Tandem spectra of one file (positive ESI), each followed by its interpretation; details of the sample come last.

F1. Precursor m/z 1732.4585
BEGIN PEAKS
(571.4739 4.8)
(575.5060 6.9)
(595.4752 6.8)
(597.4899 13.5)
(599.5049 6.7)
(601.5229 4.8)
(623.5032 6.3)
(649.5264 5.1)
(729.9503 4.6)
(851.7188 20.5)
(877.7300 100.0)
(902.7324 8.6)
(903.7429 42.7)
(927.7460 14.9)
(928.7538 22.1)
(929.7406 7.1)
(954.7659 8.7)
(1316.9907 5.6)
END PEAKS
Ion formula C110H196NaO12+; adduct and structure open. This ion alone may not settle the call. Some main peaks are unassigned, so the spectrum may be mixed. Retention 1226 s. CE 27.5.

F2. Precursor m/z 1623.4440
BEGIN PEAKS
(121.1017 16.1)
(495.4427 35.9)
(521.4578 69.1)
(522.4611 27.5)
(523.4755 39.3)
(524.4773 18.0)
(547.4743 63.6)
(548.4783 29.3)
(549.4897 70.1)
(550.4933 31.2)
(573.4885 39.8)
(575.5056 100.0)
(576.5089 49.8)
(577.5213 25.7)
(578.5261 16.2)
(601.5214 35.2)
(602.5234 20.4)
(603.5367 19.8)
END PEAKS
Ion formula C102H192NO12+; adduct and structure open. This ion alone may not settle the call. Some main peaks are unassigned, so the spectrum may be mixed. Retention 1221 s. CE 27.5.

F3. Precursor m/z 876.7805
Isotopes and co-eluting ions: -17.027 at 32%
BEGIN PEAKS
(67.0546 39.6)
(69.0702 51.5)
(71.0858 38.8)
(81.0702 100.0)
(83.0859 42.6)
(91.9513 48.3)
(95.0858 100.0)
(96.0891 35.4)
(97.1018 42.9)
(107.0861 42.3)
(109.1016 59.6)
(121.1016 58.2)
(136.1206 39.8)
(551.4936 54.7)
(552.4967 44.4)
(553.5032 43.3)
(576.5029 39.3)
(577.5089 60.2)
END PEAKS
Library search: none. No formula scored well. Fragments with one fitting formula: 121.1016 C9H13+, 109.1016 C8H13+, 107.0861 C8H11+, 97.1018 C7H13+, 95.0858 C7H11+, 83.0859 C6H11+, 81.0702 C6H9+, 71.0858 C5H11+, 69.0702 C5H9+, 67.0546 C5H7+. Retention 1229 s. CE 27.5.

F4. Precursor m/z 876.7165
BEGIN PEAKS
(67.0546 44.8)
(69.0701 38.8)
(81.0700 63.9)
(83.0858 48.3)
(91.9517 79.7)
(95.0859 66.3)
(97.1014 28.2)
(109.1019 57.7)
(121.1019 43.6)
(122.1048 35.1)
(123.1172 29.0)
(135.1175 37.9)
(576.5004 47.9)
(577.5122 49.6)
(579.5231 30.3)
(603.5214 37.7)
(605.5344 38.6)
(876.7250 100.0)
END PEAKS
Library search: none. No formula scored well. Fragments with one fitting formula: 135.1175 C10H15+, 123.1172 C9H15+, 121.1019 C9H13+, 109.1019 C8H13+, 97.1014 C7H13+, 95.0859 C7H11+, 83.0858 C6H11+, 81.0700 C6H9+, 69.0701 C5H9+, 67.0546 C5H7+. The spectrum may be mixed. Retention 1226 s. CE 27.5.

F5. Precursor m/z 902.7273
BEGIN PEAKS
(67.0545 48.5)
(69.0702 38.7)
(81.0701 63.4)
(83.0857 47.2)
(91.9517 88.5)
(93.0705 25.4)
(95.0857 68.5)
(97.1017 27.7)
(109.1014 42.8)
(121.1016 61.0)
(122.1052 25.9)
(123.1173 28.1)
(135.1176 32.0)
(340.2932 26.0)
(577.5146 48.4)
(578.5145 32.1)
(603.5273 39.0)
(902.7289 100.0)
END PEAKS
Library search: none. No formula scored well. Fragments with one fitting formula: 135.1176 C10H15+, 123.1173 C9H15+, 121.1016 C9H13+, 109.1014 C8H13+, 97.1017 C7H13+, 95.0857 C7H11+, 93.0705 C7H9+, 83.0857 C6H11+, 81.0701 C6H9+, 69.0702 C5H9+, 67.0545 C5H7+. The spectrum may be mixed. Retention 1231 s. CE 27.5.

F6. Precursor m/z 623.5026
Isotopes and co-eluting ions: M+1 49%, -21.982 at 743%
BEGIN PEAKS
(57.0704 90.4) <C4H9+>
(67.0547 63.4) <C5H7+>
(69.0703 45.0) <C5H9+>
(71.0858 61.1) <C5H11+>
(79.0546 57.0) <C6H7+>
(81.0702 100.0) <C6H9+>
(83.0861 40.8) <C6H11+>
(85.1015 69.1) <C6H13+>
(91.0547 78.3) <C7H7+>
(91.9478 85.0)
(91.9544 99.9)
(93.0702 36.2) <C7H9+>
(95.0859 94.6) <C7H11+>
(105.0703 58.8) <C8H9+>
(109.1018 38.3) <C8H13+>
(131.0867 50.5) <C10H11+>
(145.1004 44.4) <C11H13+>
(545.6428 35.5)
END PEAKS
Best ion formula, uncertain: C41H67O4+. Retention 1229 s. CE 27.5.

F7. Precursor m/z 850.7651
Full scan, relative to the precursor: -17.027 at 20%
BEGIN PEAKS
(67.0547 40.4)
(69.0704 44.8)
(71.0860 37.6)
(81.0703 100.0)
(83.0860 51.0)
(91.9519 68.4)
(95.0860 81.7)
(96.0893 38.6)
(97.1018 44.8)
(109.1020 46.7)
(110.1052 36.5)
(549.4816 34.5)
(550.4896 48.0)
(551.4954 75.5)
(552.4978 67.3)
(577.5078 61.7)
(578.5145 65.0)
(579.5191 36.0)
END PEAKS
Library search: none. No formula scored well. Fragments with one fitting formula: 109.1020 C8H13+, 97.1018 C7H13+, 95.0860 C7H11+, 83.0860 C6H11+, 81.0703 C6H9+, 71.0860 C5H11+, 69.0704 C5H9+, 67.0547 C5H7+. Retention 1221 s. CE 27.5.

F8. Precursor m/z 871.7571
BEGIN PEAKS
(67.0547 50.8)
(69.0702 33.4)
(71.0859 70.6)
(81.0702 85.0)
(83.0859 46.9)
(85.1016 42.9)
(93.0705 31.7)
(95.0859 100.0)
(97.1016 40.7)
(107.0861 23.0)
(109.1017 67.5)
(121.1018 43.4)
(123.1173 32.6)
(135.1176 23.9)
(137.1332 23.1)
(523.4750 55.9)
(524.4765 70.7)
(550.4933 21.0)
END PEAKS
Best ion formula, uncertain: C55H100NO6+. Retention 1218 s. CE 27.5.

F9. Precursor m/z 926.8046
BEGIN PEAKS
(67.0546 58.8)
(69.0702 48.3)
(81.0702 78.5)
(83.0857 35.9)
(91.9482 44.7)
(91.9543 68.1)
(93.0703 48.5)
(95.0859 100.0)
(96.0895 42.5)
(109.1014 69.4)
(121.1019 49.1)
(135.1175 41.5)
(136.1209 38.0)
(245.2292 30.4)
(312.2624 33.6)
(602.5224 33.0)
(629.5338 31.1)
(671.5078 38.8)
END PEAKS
Best ion formula, uncertain: C59H106NO6+. What was isolated is the M+2 isotope of that ion. Retention 1224 s. CE 27.5.

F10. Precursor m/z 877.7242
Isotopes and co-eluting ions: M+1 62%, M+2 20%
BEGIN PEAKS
(81.0703 6.4) <C6H9+>
(83.0863 3.7) <C6H11+>
(91.9528 11.1)
(95.0860 7.4) <C7H11+>
(97.1020 3.5) <C7H13+>
(109.1019 3.0) <C8H13+>
(121.1021 3.3) <C9H13+>
(123.1176 3.1) <C9H15+>
(135.1181 3.6) <C10H15+>
(573.4897 5.3) <C37H65O4+>
(575.5042 9.3) <C37H67O4+>
(595.4706 10.1) <C39H63O4+>
(597.4879 14.7) <C39H65O4+>
(599.5084 5.1) <C39H67O4+>
(601.5247 3.5) <C39H69O4+>
(621.4900 7.2) <C41H65O4+>
(623.5032 11.2) <C41H67O4+>
(877.7284 100.0) <C57H97O6+ precursor>
END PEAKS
Best ion formula, uncertain: C57H97O6+. Retention 1226 s. CE 27.5.

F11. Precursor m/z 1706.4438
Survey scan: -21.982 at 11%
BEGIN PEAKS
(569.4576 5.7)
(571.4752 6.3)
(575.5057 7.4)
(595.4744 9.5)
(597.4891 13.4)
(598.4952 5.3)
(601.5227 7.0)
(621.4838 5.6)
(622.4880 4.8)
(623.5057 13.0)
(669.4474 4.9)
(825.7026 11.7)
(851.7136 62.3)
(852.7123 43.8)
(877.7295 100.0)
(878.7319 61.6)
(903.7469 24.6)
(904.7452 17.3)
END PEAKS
Ion formula C110H193O12+; adduct and structure open. This ion alone may not settle the call. Some main peaks are unassigned, so the spectrum may be mixed. Retention 1226 s. CE 27.5.

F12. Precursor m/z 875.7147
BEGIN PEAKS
(67.0546 59.7) <C5H7+>
(69.0702 43.3) <C5H9+>
(81.0701 100.0) <C6H9+>
(82.0733 35.2)
(83.0858 63.6) <C6H11+>
(95.0858 97.5) <C7H11+>
(97.1015 46.1) <C7H13+>
(109.1016 65.0) <C8H13+>
(121.1016 52.0) <C9H13+>
(123.1171 38.5) <C9H15+>
(135.1173 41.1) <C10H15+>
(575.4974 50.9)
(576.5039 77.3)
(577.5107 81.3)
(578.5151 65.9)
(603.5273 37.7)
(604.5303 36.7)
(875.7108 41.9) <C55H96NaO6+ precursor>
END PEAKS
Best ion formula, uncertain: C55H96NaO6+. The spectrum may be mixed. Retention 1226 s. CE 27.5.

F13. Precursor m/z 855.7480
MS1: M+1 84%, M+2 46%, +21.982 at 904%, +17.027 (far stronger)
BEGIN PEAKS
(67.0546 55.2) <C5H7+>
(69.0705 28.4) <C5H9+>
(81.0701 86.9) <C6H9+>
(83.0860 63.2) <C6H11+>
(91.9504 45.5)
(93.0703 26.6) <C7H9+>
(95.0858 100.0) <C7H11+>
(97.1019 48.0) <C7H13+>
(107.0864 22.2) <C8H11+>
(109.1016 57.8) <C8H13+>
(121.1020 58.4) <C9H13+>
(123.1180 37.7) <C9H15+>
(135.1174 55.3) <C10H15+>
(137.1333 24.8) <C10H17+>
(149.1335 24.6) <C11H17+>
(339.2924 26.0) <C21H39O3+>
(573.4890 43.3) <C37H65O4+>
(601.5178 35.3) <C39H69O4+>
END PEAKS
C55H99O6+; most likely C55H98O6 as [M+H]+. No structure assigned. Class: Glycerolipids. A better scan would help confirm this. Retention 1219 s. CE 27.5.

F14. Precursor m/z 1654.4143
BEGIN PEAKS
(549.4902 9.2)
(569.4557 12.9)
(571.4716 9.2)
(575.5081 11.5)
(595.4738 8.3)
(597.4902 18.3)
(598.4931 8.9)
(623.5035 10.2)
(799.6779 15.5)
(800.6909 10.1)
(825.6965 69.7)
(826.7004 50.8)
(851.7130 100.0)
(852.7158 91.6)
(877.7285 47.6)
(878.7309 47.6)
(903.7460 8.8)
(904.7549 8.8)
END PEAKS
Best ion formula, uncertain: C106H189O12+. This ion alone may not settle the call. Some main peaks are unassigned, so the spectrum may be mixed. Retention 1221 s. CE 27.5.

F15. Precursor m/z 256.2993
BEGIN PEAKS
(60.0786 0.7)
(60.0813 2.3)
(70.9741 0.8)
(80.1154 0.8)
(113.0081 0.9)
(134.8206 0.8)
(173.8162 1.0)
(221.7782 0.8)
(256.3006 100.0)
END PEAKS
Best ion formula, uncertain: C17H38N+. Retention 1229 s. CE 27.5.

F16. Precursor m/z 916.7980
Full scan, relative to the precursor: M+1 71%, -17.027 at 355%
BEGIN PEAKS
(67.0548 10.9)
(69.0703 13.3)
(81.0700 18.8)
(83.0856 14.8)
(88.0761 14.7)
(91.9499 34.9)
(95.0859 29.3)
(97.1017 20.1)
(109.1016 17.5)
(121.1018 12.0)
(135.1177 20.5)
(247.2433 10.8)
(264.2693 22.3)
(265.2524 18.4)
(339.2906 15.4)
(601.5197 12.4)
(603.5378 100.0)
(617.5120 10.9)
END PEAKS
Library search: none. No formula scored well. Fragments with one fitting formula: 135.1177 C10H15+, 121.1018 C9H13+, 109.1016 C8H13+, 97.1017 C7H13+, 95.0859 C7H11+, 88.0761 C4H10NO+, 83.0856 C6H11+, 81.0700 C6H9+, 69.0703 C5H9+, 67.0548 C5H7+. Retention 1219 s. CE 27.5.

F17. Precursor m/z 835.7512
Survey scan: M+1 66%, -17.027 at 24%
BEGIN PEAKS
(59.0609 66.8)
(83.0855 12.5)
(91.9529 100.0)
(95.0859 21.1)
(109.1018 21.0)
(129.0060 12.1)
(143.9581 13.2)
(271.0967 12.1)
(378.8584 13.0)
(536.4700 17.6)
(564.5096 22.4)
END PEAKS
Best ion formula, uncertain: C52H100NO6+. What was isolated is the M+1 isotope of that ion. Retention 1218 s. CE 27.5.

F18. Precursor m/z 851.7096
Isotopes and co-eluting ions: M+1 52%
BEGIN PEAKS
(71.0860 5.7) <C5H11+>
(81.0703 6.8) <C6H9+>
(83.0860 3.9) <C6H11+>
(91.9535 7.3)
(95.0856 8.3) <C7H11+>
(97.1017 5.4) <C7H13+>
(109.1018 4.8) <C8H13+>
(285.2440 4.2) <C17H33O3+>
(523.4756 7.8)
(545.4584 5.7)
(569.4578 6.8)
(573.4904 10.8)
(577.5236 8.5)
(595.4716 18.3) <C37H64NaO4+>
(597.4860 5.0)
(599.5078 6.2)
(623.5045 6.5) <C39H68NaO4+>
(851.7130 100.0) <C53H96NaO6+ precursor>
END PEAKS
C53H96NaO6+; most likely C53H96O6 as [M+Na]+. No structure assigned. Class: Glycerolipids. Retention 1231 s. CE 27.5.

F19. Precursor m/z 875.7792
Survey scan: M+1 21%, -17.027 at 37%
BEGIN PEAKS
(67.0546 53.1) <C5H7+>
(69.0702 59.9) <C5H9+>
(81.0702 98.1) <C6H9+>
(83.0858 56.2) <C6H11+>
(91.9521 57.5)
(95.0859 95.3) <C7H11+>
(97.1015 40.1) <C7H13+>
(109.1017 56.2) <C8H13+>
(121.1018 47.6) <C9H13+>
(123.1172 31.9) <C9H15+>
(135.1172 32.0) <C10H15+>
(575.4983 61.1) <C32H67N2O6+>
(576.5051 82.8) <C36H66NO4+>
(577.5117 100.0)
(578.5161 59.6) <C36H68NO4+>
(602.5244 35.0)
(603.5268 54.6)
(604.5300 49.8) <C38H70NO4+>
END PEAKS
Best ion formula, uncertain: C54H103N2O6+. This ion alone may not settle the call. Retention 1221 s. CE 27.5.

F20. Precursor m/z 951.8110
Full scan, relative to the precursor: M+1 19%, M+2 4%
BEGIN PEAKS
(67.0546 56.7) <C5H7+>
(69.0703 47.2) <C5H9+>
(79.0545 30.7) <C6H7+>
(81.0702 100.0) <C6H9+>
(83.0858 32.8) <C6H11+>
(91.0547 34.4) <C7H7+>
(91.9538 30.1)
(93.0703 62.0) <C7H9+>
(95.0859 98.6) <C7H11+>
(97.1018 32.5) <C7H13+>
(105.0705 40.3) <C8H9+>
(107.0861 36.7) <C8H11+>
(109.1016 49.6) <C8H13+>
(119.0861 29.1) <C9H11+>
(121.1018 42.7) <C9H13+>
(123.1173 29.4) <C9H15+>
(135.1174 44.4) <C10H15+>
(340.2936 43.2)
END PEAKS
Best ion formula, uncertain: C60H107N2O6+. This ion alone may not settle the call. Retention 1231 s. CE 27.5.

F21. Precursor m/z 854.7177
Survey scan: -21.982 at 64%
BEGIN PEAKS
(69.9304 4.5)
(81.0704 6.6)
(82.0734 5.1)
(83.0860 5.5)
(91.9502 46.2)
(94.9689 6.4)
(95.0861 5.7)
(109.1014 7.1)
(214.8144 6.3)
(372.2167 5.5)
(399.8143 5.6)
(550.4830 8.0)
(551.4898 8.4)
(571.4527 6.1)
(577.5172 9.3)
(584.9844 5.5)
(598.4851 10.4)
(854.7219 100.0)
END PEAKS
Best ion formula, uncertain: C52H97NNaO6+. This ion alone may not settle the call. Retention 1224 s. CE 27.5.

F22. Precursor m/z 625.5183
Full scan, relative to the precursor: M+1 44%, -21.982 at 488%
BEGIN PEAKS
(67.0546 59.1) <C5H7+>
(69.0702 51.1) <C5H9+>
(79.0545 41.5) <C6H7+>
(81.0701 82.5) <C6H9+>
(83.0857 30.7) <C6H11+>
(91.0545 35.9) <C7H7+>
(91.9516 53.1)
(93.0703 50.7) <C7H9+>
(95.0858 100.0) <C7H11+>
(97.1019 32.2) <C7H13+>
(107.0860 30.9) <C8H11+>
(109.1018 47.0) <C8H13+>
(119.0858 36.1) <C9H11+>
(121.1018 56.6) <C9H13+>
(133.1013 31.9) <C10H13+>
(135.1176 34.5) <C10H15+>
(339.2907 59.2) <C21H39O3+>
(625.5162 28.6) <C41H69O4+ precursor>
END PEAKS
C41H69O4+; most likely C41H70O5 as [M+H-H2O]+. No structure assigned. Class: Glycerolipids. Retention 1229 s. CE 27.5.

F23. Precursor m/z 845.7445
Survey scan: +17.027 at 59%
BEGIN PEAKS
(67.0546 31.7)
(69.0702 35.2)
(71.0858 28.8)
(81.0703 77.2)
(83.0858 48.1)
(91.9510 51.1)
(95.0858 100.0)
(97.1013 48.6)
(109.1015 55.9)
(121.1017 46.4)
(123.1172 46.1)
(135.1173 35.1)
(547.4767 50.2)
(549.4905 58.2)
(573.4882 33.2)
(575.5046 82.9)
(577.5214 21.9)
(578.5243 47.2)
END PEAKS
Best ion formula, uncertain: C53H98NO6+. Retention 1224 s. CE 27.5.

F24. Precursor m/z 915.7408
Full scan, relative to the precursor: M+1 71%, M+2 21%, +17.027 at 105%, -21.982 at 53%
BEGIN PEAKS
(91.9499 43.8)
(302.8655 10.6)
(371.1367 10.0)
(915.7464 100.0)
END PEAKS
Ion formula C58H100NaO6+; adduct and structure open. This ion alone may not settle the call. Retention 1232 s. CE 27.5.

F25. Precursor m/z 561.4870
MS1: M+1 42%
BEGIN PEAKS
(55.0547 21.6) <C4H7+>
(57.0703 45.2) <C4H9+>
(67.0546 66.7) <C5H7+>
(69.0703 64.2) <C5H9+>
(71.0859 32.8) <C5H11+>
(81.0702 100.0) <C6H9+>
(83.0859 80.2) <C6H11+>
(85.1015 22.6) <C6H13+>
(93.0701 25.6) <C7H9+>
(95.0860 91.4) <C7H11+>
(97.1016 62.7) <C7H13+>
(109.1018 52.8) <C8H13+>
(111.1171 20.9) <C8H15+>
(121.1016 69.7) <C9H13+>
(123.1171 37.1) <C9H15+>
(135.1174 52.7) <C10H15+>
(149.1333 36.0) <C11H17+>
(561.4883 63.5) <C36H65O4+ precursor>
END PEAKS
Best ion formula, uncertain: C36H65O4+. Retention 1231 s. CE 27.5.

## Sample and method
Organism: Mus musculus
Acquired on: Thermo Q Exactive Orbitrap
Study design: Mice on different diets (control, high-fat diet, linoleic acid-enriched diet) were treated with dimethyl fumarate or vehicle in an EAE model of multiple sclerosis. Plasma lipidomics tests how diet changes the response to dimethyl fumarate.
Sample metadata: material: blood plasma; treatment: vehicle; medium: linoleic acid-enriched diet; sample source: Plasma; diet: LA
Data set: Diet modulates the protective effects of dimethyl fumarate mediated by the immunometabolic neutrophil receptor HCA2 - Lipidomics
